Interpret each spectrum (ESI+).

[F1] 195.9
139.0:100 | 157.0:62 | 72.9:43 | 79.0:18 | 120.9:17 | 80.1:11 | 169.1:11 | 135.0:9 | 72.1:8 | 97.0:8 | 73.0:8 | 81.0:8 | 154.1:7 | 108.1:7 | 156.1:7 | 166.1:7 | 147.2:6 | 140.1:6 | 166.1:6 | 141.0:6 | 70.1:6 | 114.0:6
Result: Likely inorganic or metal-containing ion. Retention time: 2.9 min.

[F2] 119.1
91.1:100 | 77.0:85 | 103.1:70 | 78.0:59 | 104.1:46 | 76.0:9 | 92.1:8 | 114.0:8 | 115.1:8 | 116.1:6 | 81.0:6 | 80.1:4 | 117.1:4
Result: Likely formula C6H14S ([M+H]+, ion C6H15S+). Retention time: 3.8 min.
Candidates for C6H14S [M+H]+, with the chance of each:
0.08 1,1-dimethylthiolane, CS1(C)CCCC1
0.07 CS(C)(C)C1CC1
0.85 not listed

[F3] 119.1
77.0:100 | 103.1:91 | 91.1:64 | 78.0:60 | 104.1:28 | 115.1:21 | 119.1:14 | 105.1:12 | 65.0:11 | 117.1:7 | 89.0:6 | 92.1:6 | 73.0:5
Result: Likely formula C6H14S ([M+H]+, ion C6H15S+). Retention time: 3.8 min.

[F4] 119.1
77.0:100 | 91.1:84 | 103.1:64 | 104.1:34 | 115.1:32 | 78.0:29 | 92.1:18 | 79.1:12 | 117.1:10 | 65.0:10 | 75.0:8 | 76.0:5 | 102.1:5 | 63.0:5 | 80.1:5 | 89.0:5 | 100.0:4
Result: Likely formula C6H14S ([M+H]+, ion C6H15S+). This scan alone may not settle the call. Retention time: 3.8 min.
Candidates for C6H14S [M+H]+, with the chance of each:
0.06 1,1-dimethylthiolane, CS1(C)CCCC1
0.05 CS(C)(C)C1CC1
0.89 not listed

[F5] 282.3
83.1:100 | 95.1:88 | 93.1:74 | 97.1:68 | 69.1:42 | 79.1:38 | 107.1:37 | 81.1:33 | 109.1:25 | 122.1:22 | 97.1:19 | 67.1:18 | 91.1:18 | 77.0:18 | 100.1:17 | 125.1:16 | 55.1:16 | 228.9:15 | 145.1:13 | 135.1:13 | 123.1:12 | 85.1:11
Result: The ion is C18H36NO+. Retention time: 9.7 min.
